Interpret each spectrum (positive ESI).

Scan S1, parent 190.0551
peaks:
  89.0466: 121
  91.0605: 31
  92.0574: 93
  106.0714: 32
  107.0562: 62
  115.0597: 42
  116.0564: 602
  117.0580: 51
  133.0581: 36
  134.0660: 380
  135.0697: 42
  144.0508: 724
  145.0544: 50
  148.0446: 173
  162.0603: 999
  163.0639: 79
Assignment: Reads as metal adduct ion. (p = 0.68). Retention 159 s.

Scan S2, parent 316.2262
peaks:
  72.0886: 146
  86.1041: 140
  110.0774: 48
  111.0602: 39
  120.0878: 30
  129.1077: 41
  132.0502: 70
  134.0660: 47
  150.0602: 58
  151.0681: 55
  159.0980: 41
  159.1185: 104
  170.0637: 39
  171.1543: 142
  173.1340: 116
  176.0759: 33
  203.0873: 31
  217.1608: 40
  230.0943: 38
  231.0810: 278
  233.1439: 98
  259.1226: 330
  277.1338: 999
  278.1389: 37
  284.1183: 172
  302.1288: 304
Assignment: Best ion formula, uncertain: C15H30N3O4+. A better scan would help confirm this. Much of the strong signal is not assigned to this ion. Retention 170 s.

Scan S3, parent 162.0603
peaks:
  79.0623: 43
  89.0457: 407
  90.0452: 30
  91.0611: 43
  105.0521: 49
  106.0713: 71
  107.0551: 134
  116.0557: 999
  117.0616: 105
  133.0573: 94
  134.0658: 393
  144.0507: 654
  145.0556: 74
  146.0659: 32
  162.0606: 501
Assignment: Best ion formula, uncertain: C6H12NO2S+. A better scan would help confirm this. Retention 161 s.

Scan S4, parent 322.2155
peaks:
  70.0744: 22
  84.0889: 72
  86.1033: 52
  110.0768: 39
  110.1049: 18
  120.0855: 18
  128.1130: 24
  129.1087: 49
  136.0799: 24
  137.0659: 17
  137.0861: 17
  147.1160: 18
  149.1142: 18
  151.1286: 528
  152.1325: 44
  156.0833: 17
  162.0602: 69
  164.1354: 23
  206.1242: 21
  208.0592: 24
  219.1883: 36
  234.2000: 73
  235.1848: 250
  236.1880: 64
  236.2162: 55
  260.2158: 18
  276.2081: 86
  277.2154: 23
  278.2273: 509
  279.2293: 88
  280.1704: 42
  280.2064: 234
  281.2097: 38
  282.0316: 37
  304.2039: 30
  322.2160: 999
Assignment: Precursor loses C2H2O to 280.2064, CO2 to 278.2273, CH2O2 to 276.2081, C3H2O3 to 236.2162. Retention 168 s.

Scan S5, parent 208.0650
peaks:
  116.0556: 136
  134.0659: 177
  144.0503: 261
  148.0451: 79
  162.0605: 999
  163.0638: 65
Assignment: Best ion formula, uncertain: C7H14NO4S+. A better scan would help confirm this. (p = 0.69). Retention 161 s.
Annotated peaks: 162.0605 = C6H12NO2S+ loss of CH2O2

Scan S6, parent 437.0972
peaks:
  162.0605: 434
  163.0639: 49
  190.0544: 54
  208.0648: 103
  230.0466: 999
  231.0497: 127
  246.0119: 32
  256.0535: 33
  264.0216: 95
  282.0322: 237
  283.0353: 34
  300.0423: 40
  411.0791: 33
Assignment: Best ion formula, uncertain: C20H18N2NaO8+. (p = 0.87). Retention 162 s.
Annotated peaks: 230.0466 = C12H8NO4+

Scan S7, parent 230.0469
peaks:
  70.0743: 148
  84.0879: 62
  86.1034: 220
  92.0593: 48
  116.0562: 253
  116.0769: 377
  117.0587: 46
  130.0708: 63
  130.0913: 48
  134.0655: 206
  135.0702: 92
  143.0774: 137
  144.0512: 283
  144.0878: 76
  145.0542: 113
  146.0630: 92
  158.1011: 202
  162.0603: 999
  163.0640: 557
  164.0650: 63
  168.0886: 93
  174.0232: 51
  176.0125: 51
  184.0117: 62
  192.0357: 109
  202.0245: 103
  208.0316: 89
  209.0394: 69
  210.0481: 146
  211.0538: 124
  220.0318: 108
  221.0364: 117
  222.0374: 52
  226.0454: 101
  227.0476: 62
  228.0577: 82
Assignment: Best ion formula, uncertain: C7H13NNaO4S+. This ion alone may not settle the call. Much of the strong signal is not assigned to this ion. Retention 160 s.

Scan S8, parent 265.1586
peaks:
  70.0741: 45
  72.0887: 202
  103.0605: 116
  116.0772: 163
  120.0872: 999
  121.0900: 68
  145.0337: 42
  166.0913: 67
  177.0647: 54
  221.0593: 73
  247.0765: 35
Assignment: C14H21N2O3+; most likely C14H20N2O3 as [M+H]+. No structure assigned. Much of the strong signal is not assigned to this ion. Retention 171 s.

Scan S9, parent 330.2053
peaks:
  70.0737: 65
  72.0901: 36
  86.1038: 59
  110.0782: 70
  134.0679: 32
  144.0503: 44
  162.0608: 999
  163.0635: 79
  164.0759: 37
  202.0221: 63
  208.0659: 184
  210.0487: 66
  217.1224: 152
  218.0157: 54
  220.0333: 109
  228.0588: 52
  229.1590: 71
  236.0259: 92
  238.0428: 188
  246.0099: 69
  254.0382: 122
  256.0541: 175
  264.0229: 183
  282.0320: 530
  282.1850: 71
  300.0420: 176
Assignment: Best ion formula, uncertain: C15H28N3O5+. A better scan would help confirm this. Much of the strong signal is not assigned to this ion. Retention 156 s.

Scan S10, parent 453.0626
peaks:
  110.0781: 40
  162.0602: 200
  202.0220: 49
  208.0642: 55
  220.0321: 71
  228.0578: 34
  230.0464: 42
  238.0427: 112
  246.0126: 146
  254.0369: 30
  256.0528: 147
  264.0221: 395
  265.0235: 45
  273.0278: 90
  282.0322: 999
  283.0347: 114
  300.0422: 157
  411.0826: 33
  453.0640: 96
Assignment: Ranked ion formulas (unconfirmed): C18H17N2O10S+ 0.21. Retention 162 s.

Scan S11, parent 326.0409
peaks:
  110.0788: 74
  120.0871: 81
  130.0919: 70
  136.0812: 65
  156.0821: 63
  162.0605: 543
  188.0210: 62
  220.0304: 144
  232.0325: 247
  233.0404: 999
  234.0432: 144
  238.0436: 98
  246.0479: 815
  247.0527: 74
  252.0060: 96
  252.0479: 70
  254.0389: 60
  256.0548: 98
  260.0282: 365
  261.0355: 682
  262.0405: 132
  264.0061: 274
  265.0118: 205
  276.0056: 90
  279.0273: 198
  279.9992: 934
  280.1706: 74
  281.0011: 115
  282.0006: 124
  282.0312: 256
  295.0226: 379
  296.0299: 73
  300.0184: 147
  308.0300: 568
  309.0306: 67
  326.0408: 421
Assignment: Likely Urothion, CSc1c(C(O)CO)sc2nc3nc(N)[nH]c(=O)c3nc12 (C11H11N5O3S2, [M+H]+). Retention 163 s.

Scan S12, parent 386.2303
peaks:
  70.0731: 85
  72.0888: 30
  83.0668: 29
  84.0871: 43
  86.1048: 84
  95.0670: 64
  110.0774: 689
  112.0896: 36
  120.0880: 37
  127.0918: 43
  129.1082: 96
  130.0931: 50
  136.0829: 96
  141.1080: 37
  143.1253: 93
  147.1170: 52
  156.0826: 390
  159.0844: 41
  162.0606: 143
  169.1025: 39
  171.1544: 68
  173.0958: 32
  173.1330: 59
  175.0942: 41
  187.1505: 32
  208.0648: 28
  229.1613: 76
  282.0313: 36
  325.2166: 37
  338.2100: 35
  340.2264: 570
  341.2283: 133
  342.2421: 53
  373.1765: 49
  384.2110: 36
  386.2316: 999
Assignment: Best ion formula, uncertain: C18H32N3O6+. A better scan would help confirm this. Retention 167 s.

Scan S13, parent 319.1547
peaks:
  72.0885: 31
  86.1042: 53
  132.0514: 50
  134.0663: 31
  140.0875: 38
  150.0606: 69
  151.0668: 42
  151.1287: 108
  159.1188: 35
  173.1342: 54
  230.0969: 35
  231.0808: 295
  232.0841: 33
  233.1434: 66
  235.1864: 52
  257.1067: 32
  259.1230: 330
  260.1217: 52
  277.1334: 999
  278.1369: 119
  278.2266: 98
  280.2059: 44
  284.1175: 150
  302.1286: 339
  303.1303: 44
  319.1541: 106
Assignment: Best ion formula, uncertain: C14H19N6O3+. A better scan would help confirm this. (p = 0.72). Retention 170 s.
Annotated peaks: 259.1230 = C13H15N4O2+ loss of CH4N2O; 277.1334 = C13H17N4O3+ loss of CH2N2; 284.1175 = C14H14N5O2+ loss of H2O + NH3; 302.1286 = C14H16N5O3+ loss of NH3; 319.1541 = C14H19N6O3+ precursor

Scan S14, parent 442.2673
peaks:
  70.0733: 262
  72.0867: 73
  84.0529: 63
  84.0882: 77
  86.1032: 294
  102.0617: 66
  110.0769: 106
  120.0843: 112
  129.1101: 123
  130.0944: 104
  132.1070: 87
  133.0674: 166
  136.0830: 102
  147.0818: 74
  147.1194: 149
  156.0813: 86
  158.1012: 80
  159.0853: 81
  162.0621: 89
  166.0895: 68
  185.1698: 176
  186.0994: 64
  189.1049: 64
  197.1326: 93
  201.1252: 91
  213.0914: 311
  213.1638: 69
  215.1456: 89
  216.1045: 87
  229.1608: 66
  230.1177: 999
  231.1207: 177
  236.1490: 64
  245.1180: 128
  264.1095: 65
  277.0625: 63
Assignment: Best ion formula, uncertain: C20H36N5O6+. A better scan would help confirm this. Retention 154 s.

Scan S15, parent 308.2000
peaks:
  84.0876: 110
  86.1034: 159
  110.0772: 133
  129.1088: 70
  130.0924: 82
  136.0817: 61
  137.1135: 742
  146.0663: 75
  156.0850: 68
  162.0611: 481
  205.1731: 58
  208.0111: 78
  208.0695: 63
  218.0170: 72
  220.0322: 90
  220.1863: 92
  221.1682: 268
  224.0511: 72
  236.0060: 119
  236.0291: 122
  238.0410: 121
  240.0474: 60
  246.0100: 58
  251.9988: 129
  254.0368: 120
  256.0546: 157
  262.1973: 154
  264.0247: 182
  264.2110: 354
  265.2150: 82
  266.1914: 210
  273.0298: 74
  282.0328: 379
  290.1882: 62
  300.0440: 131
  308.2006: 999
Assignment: Best ion formula, uncertain: C16H26N3O3+. A better scan would help confirm this. Much of the strong signal is not assigned to this ion. Retention 156 s.

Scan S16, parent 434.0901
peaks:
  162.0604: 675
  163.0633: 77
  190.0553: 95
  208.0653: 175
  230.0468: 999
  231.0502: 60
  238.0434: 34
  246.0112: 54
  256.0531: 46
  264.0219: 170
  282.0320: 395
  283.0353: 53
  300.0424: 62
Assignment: Ranked ion formulas (unconfirmed): C15H20N3O10S+ 0.09. Retention 162 s.

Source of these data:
Organism or sample type: Mus musculus
Acquired on: impact
Study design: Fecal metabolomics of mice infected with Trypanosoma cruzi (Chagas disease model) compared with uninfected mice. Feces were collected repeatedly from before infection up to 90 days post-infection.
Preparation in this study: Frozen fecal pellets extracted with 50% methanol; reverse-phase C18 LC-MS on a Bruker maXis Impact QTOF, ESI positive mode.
Method: LC-MS C18 positive ESI, maXis Impact
Health: Chagas disease (infected)
Latitude and longitude as deposited: 32.84 N, 117.26 W
Material: feces
Extract: 50% methanol
Treatment: Trypanosoma cruzi infection (CL+Luc)
Infection phase: post
Time: day 28 post-infection
